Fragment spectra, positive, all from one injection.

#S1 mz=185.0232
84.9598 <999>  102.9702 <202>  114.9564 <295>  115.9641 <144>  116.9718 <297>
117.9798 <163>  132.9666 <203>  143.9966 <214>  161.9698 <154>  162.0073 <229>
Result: Reads as inorganic or metal-containing ion. Eluted at 4.1 min.

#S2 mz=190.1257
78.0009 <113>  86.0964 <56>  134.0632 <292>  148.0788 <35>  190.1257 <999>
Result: Ion C9H20NOS+, likely [M+H]+ of C9H19NOS; structure open. Eluted at 3.2 min.
Peak formulas, by exact mass: 190.1257 = C9H20NOS+ (precursor); 148.0788 = C6H14NOS+ (loss of C3H6); 134.0632 = C5H12NOS+ (loss of C4H8); 86.0964 = C5H12N+; 78.0009 = CH4NOS+

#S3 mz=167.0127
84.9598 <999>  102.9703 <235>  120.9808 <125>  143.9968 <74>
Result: Reads as inorganic or metal-containing ion. Eluted at 3.0 min.

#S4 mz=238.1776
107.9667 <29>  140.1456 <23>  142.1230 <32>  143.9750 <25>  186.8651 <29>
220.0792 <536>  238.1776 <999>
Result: Composition C12H25NNaO2+; not identified further. This ion alone may not settle the call. Eluted at 3.2 min.

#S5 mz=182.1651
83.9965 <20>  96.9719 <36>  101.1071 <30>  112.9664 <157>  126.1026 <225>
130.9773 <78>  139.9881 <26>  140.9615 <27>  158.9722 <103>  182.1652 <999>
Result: Losses from the precursor: C4H8 to 126.1026. By mass alone: 126.1026 C6H12N3+, 101.1071 C5H13N2+. Eluted at 4.0 min.

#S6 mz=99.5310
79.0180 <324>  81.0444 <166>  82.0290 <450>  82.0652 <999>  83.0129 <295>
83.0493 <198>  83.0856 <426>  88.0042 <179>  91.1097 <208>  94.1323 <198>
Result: No annotation. Eluted at 3.1 min.

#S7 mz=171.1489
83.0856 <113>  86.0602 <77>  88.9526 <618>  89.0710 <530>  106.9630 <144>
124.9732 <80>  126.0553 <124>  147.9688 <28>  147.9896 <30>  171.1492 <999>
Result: Ion C9H19N2O+, likely [M+H]+ of C9H18N2O; structure open. Eluted at 3.6 min.

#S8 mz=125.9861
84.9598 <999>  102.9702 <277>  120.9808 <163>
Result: Reads as calcium adduct ion (CaC3H4NO2+). Eluted at 3.3 min.

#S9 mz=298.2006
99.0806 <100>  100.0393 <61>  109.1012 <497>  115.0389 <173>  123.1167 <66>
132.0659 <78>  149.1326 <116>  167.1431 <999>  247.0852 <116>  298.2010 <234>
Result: Best ion formula, uncertain: C16H28NO4+. Eluted at 3.1 min.
Peak formulas, by exact mass: 298.2010 = C16H28NO4+ (precursor); 167.1431 = C11H19O+; 149.1326 = C11H17+; 132.0659 = C5H10NO3+; 123.1167 = C9H15+; 115.0389 = C5H7O3+; 109.1012 = C8H13+; 100.0393 = C4H6NO2+; 99.0806 = C6H11O+

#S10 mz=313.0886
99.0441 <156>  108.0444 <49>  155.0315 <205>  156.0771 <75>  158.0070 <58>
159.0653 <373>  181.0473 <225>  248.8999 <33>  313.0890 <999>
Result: Ion C12H18NaO8+, likely [M+Na]+ of C12H18O8; structure open. Eluted at 2.8 min.
Peak formulas, by exact mass: 313.0890 = C12H18NaO8+ (precursor); 181.0473 = C7H10NaO4+; 159.0653 = C7H11O4+; 155.0315 = C5H8NaO4+; 99.0441 = C5H7O2+
Possible structures for C12H18O8 [M+Na]+ (probability): 2-(3-acetyloxypropanoyloxy)ethyl 3-acetyloxypropanoate, CC(=O)OCCC(=O)OCCOC(=O)CCOC(C)=O: 0.17; COC(=O)CCC(=O)OCCOC(=O)CCC(=O)OC: 0.13; 2,3-diacetyloxypropyl 2-acetyloxypropanoate, CC(=O)OCC(COC(=O)C(C)OC(C)=O)OC(C)=O: 0.03; 2-(2-acetyloxypropanoyloxy)ethyl 2-acetyloxypropanoate, CC(=O)OC(C)C(=O)OCCOC(=O)C(C)OC(C)=O: 0.03; something else: 0.64

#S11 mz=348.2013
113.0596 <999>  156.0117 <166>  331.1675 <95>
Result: Tentatively Tetraethylene glycol dimethacrylate, C=C(C)C(=O)OCCOCCOCCOCCOC(=O)C(=C)C (C16H26O7, [M+NH4]+). Eluted at 4.0 min.
Peak formulas, by exact mass: 113.0596 = C6H9O2+
Possible structures for C16H26O7 [M+NH4]+ (probability): Tetraethylene glycol dimethacrylate, C=C(C)C(=O)OCCOCCOCCOCCOC(=O)C(=C)C: 0.51; something else: 0.49

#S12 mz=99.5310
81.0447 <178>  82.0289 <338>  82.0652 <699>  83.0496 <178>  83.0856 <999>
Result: No annotation. Eluted at 3.7 min.

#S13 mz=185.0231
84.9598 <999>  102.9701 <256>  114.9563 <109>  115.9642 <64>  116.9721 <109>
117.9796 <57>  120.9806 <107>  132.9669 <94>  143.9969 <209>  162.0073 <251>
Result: Reads as calcium adduct ion (CaC5H9N2O3+). Eluted at 3.7 min.

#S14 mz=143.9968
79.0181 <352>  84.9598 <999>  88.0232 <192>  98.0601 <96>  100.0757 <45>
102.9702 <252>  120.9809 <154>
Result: Reads as calcium adduct ion (CaC3H6NO3+). Eluted at 2.6 min.

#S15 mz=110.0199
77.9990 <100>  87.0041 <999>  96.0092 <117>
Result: Reads as magnesium adduct ion (MgC2H4N3O+). Eluted at 3.3 min.

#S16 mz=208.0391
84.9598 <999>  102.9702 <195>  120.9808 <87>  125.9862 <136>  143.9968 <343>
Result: Reads as calcium adduct ion (CaC7H10N3O2+). Eluted at 3.9 min.

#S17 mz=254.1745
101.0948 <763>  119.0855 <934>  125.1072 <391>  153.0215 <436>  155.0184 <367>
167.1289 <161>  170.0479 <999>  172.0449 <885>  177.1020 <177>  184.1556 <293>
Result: Composition C14H24NO3+; not identified further. This scan alone may not settle the call. Much of the strong signal is not assigned to this ion. Eluted at 3.0 min.

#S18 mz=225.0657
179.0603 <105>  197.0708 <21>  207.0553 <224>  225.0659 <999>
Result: [M+H]+ of C13H8N2O2, probably phenazine-1-carboxylic acid, O=C(O)c1cccc2nc3ccccc3nc12. Eluted at 3.3 min.
Peak formulas, by exact mass: 225.0659 = C13H9N2O2+ (precursor); 207.0553 = C13H7N2O+ (loss of H2O); 197.0708 = C12H9N2O+ (loss of CO); 179.0603 = C12H7N2+ (loss of CH2O2)
Possible structures for C13H8N2O2 [M+H]+ (probability): phenazine-1-carboxylic acid, O=C(O)c1cccc2nc3ccccc3nc12: 0.90; something else: 0.10

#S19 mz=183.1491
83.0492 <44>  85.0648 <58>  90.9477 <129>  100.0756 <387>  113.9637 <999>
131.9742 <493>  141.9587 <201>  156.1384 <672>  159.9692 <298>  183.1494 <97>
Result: Composition C10H19N2O+; not identified further. This scan alone may not settle the call. Much of the strong signal is not assigned to this ion. Eluted at 2.7 min.

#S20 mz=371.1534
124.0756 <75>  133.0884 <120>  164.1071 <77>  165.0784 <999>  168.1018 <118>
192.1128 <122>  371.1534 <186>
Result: Best ion formula, uncertain: C19H23N4O2S+. Eluted at 3.3 min.
Peak formulas, by exact mass: 371.1534 = C19H23N4O2S+ (precursor); 192.1128 = C10H14N3O+; 168.1018 = C9H14NO2+; 165.0784 = C9H11NO2+•; 164.1071 = C10H14NO+; 124.0756 = C7H10NO+
Possible structures (probability): CCN(CCO)c1ccc(N=Nc2sc3cc(OC)ccc3[n+]2C)cc1 as [M]+: 0.30; CCOc1ccc2nc(N=Nc3ccc(N(CC)CCO)cc3)sc2c1 as [M+H]+: 0.04; something else: 0.66

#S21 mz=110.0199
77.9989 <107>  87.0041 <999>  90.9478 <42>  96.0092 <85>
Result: Reads as magnesium adduct ion (MgC2H4N3O+). This scan alone may not settle the call. Eluted at 3.7 min.

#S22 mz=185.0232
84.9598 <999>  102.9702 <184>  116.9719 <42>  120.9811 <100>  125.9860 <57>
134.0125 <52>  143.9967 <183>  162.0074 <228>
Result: Reads as calcium adduct ion (CaC5H9N2O3+). Eluted at 3.4 min.

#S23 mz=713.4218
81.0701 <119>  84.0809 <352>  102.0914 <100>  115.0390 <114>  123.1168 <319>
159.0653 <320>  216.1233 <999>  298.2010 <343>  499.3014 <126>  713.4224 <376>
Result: Best ion formula, uncertain: C36H61N2O12+. Eluted at 2.4 min.
Peak formulas, by exact mass: 713.4224 = C36H61N2O12+ (precursor); 499.3014 = C25H43N2O8+; 298.2010 = C16H28NO4+; 216.1233 = C10H18NO4+; 159.0653 = C7H11O4+; 123.1168 = C9H15+; 115.0390 = C5H7O3+; 102.0914 = C5H12NO+; 84.0809 = C5H10N+; 81.0701 = C6H9+

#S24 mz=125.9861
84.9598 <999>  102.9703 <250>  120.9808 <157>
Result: Reads as calcium adduct ion (CaC3H4NO2+). Eluted at 4.0 min.

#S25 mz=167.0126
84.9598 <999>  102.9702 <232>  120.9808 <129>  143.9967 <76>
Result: Reads as inorganic or metal-containing ion. Eluted at 3.6 min.

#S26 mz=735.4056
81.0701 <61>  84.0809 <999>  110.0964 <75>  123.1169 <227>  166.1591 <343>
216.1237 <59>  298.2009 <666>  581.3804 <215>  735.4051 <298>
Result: By mass alone: 166.1591 C11H20N+, 123.1169 C9H15+, 110.0964 C7H12N+, 84.0809 C5H10N+, 81.0701 C6H9+. Often a marker: 84.0809 (lysine or pipecolate immonium); isomers are possible. Tentative formulas, best first: C38H59N2O12+, score 0.27. Eluted at 2.5 min.

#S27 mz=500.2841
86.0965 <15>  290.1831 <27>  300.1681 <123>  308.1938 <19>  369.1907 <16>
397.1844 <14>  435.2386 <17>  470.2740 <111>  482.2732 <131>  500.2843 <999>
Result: Tentatively CC(C)CC(NC(=O)C(CC(C)C)NC(=O)C(Cc1ccccc1)NC(=O)C(N)CO)C(N)=O or a related isomer (C24H39N5O5, [M+Na]+). Eluted at 2.7 min.
Peak formulas, by exact mass: 500.2843 = C24H39N5NaO5+ (precursor); 482.2732 = C24H37N5NaO4+ (loss of H2O); 470.2740 = C23H37N5NaO4+ (loss of CH2O); 397.1844 = C19H26N4NaO4+; 369.1907 = C18H26N4NaO3+; 300.1681 = C15H23N3NaO2+; 86.0965 = C5H12N+

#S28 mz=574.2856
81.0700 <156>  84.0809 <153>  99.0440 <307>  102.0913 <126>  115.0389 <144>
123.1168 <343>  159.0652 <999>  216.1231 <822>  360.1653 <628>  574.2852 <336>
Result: Best ion formula, uncertain: C27H44NO12+. Eluted at 2.9 min.
Peak formulas, by exact mass: 574.2852 = C27H44NO12+ (precursor); 360.1653 = C16H26NO8+; 216.1231 = C10H18NO4+; 159.0652 = C7H11O4+; 123.1168 = C9H15+; 115.0389 = C5H7O3+; 102.0913 = C5H12NO+; 99.0440 = C5H7O2+; 84.0809 = C5H10N+; 81.0700 = C6H9+

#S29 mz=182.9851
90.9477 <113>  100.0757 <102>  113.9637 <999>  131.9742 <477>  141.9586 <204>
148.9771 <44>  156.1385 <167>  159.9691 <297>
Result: Reads as inorganic or metal-containing ion. Eluted at 2.7 min.

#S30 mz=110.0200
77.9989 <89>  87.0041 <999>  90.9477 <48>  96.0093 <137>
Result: Reads as magnesium adduct ion (MgC2H4N3O+). Eluted at 2.5 min.

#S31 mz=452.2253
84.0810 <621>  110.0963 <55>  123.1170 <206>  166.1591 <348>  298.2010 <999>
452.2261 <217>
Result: Tentatively COC(=O)CCC(=O)OCCN1C(C)(C)CC(OC(=O)CCC(=O)OC)CC1(C)C (C21H35NO8, [M+Na]+). Eluted at 2.4 min.
Peak formulas, by exact mass: 452.2261 = C21H35NNaO8+ (precursor); 298.2010 = C16H28NO4+; 166.1591 = C11H20N+; 123.1170 = C9H15+; 110.0963 = C7H12N+; 84.0810 = C5H10N+
Possible structures for C21H35NO8 [M+Na]+ (probability): COC(=O)CCC(=O)OCCN1C(C)(C)CC(OC(=O)CCC(=O)OC)CC1(C)C: 0.52; something else: 0.48

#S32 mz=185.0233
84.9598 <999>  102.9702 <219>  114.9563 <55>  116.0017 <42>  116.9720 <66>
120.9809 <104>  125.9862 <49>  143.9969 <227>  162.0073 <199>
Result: Reads as calcium adduct ion (CaC5H9N2O3+). Eluted at 2.7 min.

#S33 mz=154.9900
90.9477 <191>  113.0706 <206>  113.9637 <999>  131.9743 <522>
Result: Reads as inorganic or metal-containing ion. Eluted at 4.1 min.

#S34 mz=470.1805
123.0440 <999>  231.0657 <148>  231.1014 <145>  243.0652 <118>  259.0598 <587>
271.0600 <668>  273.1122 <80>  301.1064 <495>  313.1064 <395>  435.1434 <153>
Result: Losses from the precursor: H2O + NH3 to 435.1434. Tentative formulas, best first: C25H28NO8+, score 0.84. Assuming C25H28NO8+: assigned ions: 435.1434 C25H23O7+, 313.1064 C18H17O5+, 301.1064 C17H17O5+, 273.1122 C16H17O4+, 271.0600 C15H11O5+, 259.0598 C14H11O5+, 243.0652 C14H11O4+, 231.1014 C14H15O3+, 231.0657 C13H11O4+, 123.0440 C7H7O2+. Eluted at 3.0 min.

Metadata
Organism: Homo sapiens
Instrument: Q Exactive
Clinical group: no disease reported
Material: tooth powder
Extract: methanol-water (1:1)
Method: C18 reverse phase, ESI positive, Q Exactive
Project: phase2 1000 teeth
